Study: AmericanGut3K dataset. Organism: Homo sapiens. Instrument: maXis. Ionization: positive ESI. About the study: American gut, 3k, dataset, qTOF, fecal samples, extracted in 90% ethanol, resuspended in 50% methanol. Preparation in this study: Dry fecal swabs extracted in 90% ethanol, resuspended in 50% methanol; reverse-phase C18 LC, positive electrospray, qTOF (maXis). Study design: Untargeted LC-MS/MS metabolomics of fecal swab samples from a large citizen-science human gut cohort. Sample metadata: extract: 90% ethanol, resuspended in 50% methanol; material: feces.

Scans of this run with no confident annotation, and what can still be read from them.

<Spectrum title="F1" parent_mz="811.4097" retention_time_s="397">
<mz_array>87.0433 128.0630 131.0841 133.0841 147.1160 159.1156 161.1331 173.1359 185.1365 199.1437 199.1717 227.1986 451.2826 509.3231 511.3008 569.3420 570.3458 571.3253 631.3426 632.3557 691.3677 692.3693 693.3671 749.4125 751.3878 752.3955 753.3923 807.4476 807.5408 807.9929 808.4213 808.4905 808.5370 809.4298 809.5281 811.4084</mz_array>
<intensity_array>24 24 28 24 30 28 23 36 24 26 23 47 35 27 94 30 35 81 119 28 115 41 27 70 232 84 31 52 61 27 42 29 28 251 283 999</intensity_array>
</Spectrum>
Best ion formula, uncertain: C39H64NaO16+. This scan alone may not settle the call. Confidence 0.79.
Peak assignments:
- 87.0433 C4H7O2+
- 147.1160 C11H15+
- 159.1156 C12H15+
- 161.1331 C12H17+
- 227.1986 C14H27O2+
- 451.2826 C27H40NaO4+
- 509.3231 C30H46NaO5+
- 511.3008 C29H44NaO6+
- 569.3420 C32H50NaO7+
- 571.3253 C31H48NaO8+
- 631.3426 C33H52NaO10+ (C6H12O6 lost)
- 632.3557 C33H53NaO10+•
- 811.4084 C39H64NaO16+ precursor

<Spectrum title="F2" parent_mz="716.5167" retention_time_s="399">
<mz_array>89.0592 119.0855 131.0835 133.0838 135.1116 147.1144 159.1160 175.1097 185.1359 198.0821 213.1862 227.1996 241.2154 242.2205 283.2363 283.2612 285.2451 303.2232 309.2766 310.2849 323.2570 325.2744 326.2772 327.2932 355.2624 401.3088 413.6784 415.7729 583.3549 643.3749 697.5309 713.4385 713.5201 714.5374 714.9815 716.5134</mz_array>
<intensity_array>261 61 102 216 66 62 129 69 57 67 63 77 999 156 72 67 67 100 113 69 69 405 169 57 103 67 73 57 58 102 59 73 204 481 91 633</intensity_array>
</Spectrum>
By mass alone: 159.1160 C12H15+, 135.1116 C5H15N2O2+, 119.0855 C9H11+, 89.0592 C4H9O2+. Commonly read as 89.0592 (polyethylene glycol unit), though other structures fit.

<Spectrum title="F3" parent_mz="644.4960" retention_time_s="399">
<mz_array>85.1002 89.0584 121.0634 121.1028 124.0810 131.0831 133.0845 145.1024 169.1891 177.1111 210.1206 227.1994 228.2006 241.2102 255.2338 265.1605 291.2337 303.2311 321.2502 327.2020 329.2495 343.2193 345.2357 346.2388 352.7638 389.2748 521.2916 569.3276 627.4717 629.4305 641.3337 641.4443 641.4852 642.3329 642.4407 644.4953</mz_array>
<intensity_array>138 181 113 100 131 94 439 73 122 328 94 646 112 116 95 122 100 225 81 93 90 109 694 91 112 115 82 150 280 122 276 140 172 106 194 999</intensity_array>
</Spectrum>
Best ion formula, uncertain: C32H70NO11+.

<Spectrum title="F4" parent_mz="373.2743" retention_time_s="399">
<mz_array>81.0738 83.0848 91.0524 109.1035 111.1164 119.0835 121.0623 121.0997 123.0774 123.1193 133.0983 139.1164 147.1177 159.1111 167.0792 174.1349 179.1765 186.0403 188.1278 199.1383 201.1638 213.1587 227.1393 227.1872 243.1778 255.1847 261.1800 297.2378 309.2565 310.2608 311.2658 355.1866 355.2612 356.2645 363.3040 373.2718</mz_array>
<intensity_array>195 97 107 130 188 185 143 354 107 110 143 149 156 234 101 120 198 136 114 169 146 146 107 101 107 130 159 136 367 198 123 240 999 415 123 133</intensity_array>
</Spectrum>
Composition C24H37O3+; not identified further. Some main peaks are unassigned, so the spectrum may be mixed.

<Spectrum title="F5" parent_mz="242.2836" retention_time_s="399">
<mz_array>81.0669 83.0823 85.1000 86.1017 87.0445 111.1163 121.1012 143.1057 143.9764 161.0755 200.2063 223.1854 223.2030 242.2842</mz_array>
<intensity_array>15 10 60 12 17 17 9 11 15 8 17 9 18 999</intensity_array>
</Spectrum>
Composition C16H36N+; not identified further.

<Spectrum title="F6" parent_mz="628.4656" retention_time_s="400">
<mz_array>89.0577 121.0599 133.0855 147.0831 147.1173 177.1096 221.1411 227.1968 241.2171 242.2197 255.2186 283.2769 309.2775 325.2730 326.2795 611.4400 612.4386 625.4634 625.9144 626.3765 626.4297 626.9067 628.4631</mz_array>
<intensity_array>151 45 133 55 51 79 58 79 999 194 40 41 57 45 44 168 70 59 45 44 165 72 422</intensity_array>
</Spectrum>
Best ion formula, uncertain: C31H66NO11+. The call may need more than this one scan. Confidence 0.61.
Peak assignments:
- 133.0855 C6H13O3+
- 147.1173 C11H15+
- 241.2171 C15H29O2+
- 309.2775 C20H37O2+
- 325.2730 C20H37O3+
- 628.4631 C31H66NO11+ precursor

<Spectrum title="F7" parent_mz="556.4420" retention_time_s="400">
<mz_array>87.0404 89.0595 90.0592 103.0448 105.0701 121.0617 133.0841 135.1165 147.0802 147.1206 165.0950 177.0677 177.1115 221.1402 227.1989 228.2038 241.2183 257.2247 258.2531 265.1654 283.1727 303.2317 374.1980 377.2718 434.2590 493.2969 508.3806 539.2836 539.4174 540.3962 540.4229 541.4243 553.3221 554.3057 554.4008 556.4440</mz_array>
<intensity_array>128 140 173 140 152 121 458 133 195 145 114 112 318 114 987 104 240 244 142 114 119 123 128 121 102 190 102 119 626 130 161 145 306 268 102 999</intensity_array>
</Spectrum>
Ion C28H62NO9+, likely [M+NH4]+ of C28H58O9; structure open.

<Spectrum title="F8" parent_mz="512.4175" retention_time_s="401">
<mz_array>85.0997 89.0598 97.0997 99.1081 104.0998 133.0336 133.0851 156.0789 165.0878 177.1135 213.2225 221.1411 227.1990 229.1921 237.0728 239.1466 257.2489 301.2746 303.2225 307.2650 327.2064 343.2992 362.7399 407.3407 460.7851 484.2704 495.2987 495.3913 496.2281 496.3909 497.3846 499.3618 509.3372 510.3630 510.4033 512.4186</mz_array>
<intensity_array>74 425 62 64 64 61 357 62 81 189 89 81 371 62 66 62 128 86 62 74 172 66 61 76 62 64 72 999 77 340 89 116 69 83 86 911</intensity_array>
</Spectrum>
Losses from the precursor: NH3 to 495.3913. By mass alone: 89.0598 C4H9O2+. Commonly read as 89.0598 (polyethylene glycol unit), though other structures fit.

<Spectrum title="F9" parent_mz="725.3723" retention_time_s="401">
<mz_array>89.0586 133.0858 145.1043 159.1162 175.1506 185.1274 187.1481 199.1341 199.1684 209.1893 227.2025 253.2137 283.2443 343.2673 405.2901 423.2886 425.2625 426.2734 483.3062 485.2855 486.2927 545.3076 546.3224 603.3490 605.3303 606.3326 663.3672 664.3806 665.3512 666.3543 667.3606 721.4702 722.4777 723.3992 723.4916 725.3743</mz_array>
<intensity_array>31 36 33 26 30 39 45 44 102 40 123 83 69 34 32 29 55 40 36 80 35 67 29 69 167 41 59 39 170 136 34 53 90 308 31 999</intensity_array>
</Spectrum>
Best ion formula, uncertain: C35H58NaO14+. This scan alone may not settle the call. Confidence 0.77.
Peak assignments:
- 89.0586 C4H9O2+
- 133.0858 C6H13O3+
- 159.1162 C12H15+
- 187.1481 C14H19+
- 199.1684 C12H23O2+
- 209.1893 C14H25O+
- 253.2137 C14H30NaO2+
- 423.2886 C26H40NaO3+
- 426.2734 C25H39NaO4+•
- 483.3062 C28H44NaO5+
- 485.2855 C27H42NaO6+
- 486.2927 C27H43NaO6+•
- 545.3076 C29H46NaO8+ (C6H12O6 lost)
- 663.3672 C34H56NaO11+ (CH2O3 lost)
- 664.3806 C34H57NaO11+•
- 666.3543 C33H55NaO12+•
- 725.3743 C35H58NaO14+ precursor

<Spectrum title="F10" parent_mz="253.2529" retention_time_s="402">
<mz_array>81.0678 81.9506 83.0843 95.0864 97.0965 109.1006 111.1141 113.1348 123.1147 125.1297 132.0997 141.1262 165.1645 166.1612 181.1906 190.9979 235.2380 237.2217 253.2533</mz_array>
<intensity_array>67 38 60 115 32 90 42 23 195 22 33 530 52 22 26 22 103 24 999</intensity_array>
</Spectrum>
Best ion formula, uncertain: C17H33O+. This scan alone may not settle the call. Confidence 0.79.
Peak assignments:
- 83.0843 C6H11+ (C11H22O lost)
- 95.0864 C7H11+ (C10H22O lost)
- 109.1006 C8H13+ (C9H20O lost)
- 141.1262 C9H17O+ (C8H16 lost)
- 165.1645 C12H21+ (C5H12O lost)
- 237.2217 C16H29O+ (CH4 lost)
- 253.2533 C17H33O+ precursor
Ranked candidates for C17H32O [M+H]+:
- heptadec-16-en-7-one, C=CCCCCCCCCC(=O)CCCCCC (0.10)
- 4-(4-pentylcyclohexyl)cyclohexan-1-ol, CCCCCC1CCC(C2CCC(O)CC2)CC1 (0.05)
- heptadec-16-en-2-one, C=CCCCCCCCCCCCCCC(C)=O (0.03)
- something else (0.82)

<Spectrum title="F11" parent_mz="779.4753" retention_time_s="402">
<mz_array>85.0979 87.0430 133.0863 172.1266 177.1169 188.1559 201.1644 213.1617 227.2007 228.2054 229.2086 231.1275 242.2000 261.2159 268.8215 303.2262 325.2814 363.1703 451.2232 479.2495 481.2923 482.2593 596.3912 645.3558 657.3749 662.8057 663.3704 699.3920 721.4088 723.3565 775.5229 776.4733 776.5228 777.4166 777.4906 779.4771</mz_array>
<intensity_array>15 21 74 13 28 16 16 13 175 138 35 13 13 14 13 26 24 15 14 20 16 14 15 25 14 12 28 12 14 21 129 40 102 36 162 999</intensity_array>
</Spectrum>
By mass alone: 133.0863 C6H13O3+, 87.0430 C4H7O2+. Commonly read as 133.0863 (polyethylene glycol unit), though other structures fit.

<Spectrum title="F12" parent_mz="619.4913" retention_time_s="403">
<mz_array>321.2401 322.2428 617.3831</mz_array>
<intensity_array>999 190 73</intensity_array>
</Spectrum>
Best ion formula, uncertain: C36H68NaO6+. Confidence 0.82.

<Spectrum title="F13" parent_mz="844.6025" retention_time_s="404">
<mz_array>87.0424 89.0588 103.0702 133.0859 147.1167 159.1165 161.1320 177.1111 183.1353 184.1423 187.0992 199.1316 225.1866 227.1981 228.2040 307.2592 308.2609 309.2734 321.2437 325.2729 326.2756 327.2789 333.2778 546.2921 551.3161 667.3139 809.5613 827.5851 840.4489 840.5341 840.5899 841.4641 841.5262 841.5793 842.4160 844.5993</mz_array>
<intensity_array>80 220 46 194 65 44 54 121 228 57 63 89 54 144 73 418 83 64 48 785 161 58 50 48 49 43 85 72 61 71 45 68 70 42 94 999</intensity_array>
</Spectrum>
Losses from the precursor: H2O + NH3 to 809.5613. By mass alone: 161.1320 C12H17+, 159.1165 C12H15+, 147.1167 C11H15+, 133.0859 C6H13O3+, 89.0588 C4H9O2+. Commonly read as 133.0859 (polyethylene glycol unit), 89.0588 (polyethylene glycol unit), though other structures fit.

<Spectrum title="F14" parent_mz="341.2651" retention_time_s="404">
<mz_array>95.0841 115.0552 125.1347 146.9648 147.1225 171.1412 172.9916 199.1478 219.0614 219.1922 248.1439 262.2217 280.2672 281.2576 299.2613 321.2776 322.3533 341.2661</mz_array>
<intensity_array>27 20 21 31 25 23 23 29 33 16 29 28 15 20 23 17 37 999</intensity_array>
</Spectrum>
Best ion formula, uncertain: C18H38NaO4+. Another ion of the same compound would help confirm this.

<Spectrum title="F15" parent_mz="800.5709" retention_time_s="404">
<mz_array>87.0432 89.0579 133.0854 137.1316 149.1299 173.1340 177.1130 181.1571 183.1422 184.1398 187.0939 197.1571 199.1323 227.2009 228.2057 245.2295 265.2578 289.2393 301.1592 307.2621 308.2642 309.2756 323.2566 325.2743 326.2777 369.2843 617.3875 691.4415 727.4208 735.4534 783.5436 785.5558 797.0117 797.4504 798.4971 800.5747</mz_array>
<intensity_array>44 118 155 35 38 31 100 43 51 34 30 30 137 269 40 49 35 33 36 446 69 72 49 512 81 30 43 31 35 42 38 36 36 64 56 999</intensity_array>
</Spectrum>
Best ion formula, uncertain: C48H79O9+. The selected precursor is its M+1 isotope peak. Confidence 0.51.

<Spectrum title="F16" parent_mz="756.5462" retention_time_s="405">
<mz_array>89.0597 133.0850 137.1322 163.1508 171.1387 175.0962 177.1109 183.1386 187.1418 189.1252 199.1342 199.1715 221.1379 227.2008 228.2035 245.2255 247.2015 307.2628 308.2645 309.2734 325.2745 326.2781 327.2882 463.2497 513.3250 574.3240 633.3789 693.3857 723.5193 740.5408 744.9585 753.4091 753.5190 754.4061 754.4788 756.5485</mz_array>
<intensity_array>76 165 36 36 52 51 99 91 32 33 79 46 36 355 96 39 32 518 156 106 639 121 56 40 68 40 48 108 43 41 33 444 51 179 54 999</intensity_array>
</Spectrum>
Ion C38H78NO13+, likely [M+NH4]+ of C38H74O13; structure open. Confidence 0.76.
Peak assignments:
- 89.0597 C4H9O2+
- 133.0850 C6H13O3+
- 137.1322 C10H17+
- 175.0962 C8H15O4+
- 183.1386 C11H19O2+
- 199.1342 C14H17N+•
- 221.1379 C10H21O5+
- 227.2008 C14H27O2+
- 245.2255 C18H29+
- 307.2628 C20H35O2+
- 325.2745 C20H37O3+
- 327.2882 C20H39O3+
- 513.3250 C24H49O11+
- 756.5485 C38H78NO13+ precursor
Ranked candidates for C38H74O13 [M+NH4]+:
- CCCCCCC(O)CC=CCCCCCCCC(=O)OCCOCCOCCOCCOCCOCCOCCOCCOCCOCCO (in silico) (0.17)
- something else (0.83)
